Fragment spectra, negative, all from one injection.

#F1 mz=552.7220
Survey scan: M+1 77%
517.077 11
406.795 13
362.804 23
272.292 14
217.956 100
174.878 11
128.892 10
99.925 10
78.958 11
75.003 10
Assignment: Likely inorganic or metal-containing ion. Elutes at 0.7 min. Energy setting: 40.

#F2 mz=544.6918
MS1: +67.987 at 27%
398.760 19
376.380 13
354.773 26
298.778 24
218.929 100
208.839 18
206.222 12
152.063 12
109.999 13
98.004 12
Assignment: Likely inorganic or metal-containing ion. Elutes at 0.7 min. Energy setting: 40.

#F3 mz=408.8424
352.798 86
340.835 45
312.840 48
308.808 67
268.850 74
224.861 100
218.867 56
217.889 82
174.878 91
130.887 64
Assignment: Likely inorganic or metal-containing ion. The spectrum may be mixed. Elutes at 0.8 min. Energy setting: 40.

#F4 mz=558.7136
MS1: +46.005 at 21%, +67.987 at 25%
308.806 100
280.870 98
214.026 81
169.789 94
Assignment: Likely inorganic or metal-containing ion. Elutes at 0.8 min. Energy setting: 40.

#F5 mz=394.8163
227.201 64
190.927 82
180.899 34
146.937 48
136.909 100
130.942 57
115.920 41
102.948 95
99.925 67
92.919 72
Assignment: Likely inorganic or metal-containing ion. The spectrum may be mixed. Elutes at 0.8 min. Energy setting: 40.

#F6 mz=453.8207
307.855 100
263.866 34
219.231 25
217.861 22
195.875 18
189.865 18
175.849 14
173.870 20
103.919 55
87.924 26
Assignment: Likely inorganic or metal-containing ion. The spectrum may be mixed. Elutes at 0.8 min. Energy setting: 40.

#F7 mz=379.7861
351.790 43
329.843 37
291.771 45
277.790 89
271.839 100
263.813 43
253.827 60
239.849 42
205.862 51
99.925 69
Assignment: Likely inorganic or metal-containing ion. The spectrum may be mixed. Elutes at 0.8 min. Energy setting: 40.

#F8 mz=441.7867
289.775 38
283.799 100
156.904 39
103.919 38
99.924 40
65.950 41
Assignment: Likely inorganic or metal-containing ion. The spectrum may be mixed. Elutes at 0.8 min. Energy setting: 40.

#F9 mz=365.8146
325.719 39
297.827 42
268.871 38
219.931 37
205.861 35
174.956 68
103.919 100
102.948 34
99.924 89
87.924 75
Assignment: Likely inorganic or metal-containing ion. The spectrum may be mixed. Elutes at 0.8 min. Energy setting: 40.

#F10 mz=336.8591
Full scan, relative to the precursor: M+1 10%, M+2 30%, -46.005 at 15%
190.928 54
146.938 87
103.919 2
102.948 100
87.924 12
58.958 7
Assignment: Likely inorganic or metal-containing ion. Elutes at 0.8 min. Energy setting: 40.

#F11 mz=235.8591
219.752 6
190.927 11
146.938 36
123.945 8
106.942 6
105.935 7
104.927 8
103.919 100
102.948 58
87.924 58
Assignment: Likely inorganic or metal-containing ion. The spectrum may be mixed. Elutes at 0.8 min. Energy setting: 40.

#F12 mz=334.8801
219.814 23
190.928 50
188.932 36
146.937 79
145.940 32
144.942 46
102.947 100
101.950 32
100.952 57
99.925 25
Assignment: Likely inorganic or metal-containing ion. The spectrum may be mixed. Elutes at 0.8 min. Energy setting: 40.

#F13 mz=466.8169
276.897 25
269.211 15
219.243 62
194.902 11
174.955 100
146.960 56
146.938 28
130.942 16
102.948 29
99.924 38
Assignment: Likely inorganic or metal-containing ion. The spectrum may be mixed. Elutes at 0.8 min. Energy setting: 40.

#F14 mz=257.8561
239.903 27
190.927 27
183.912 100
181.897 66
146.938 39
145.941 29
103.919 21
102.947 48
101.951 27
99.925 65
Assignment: Likely inorganic or metal-containing ion. The spectrum may be mixed. Elutes at 0.8 min. Energy setting: 40.

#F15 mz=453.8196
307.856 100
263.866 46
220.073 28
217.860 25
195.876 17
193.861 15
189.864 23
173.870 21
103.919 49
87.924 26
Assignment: Likely inorganic or metal-containing ion. The spectrum may be mixed. Elutes at 0.8 min. Energy setting: 40.

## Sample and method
Organism or sample type: Edwardsiella tarda
MS platform: Agilent 6470A
Strain: ATCC 15947
Material: Bacterial cells
Medium: M9 minimal medium
Treatment: exogenous L-arginine
Time: 5 h
This injection: sample source: Wild-type
Study: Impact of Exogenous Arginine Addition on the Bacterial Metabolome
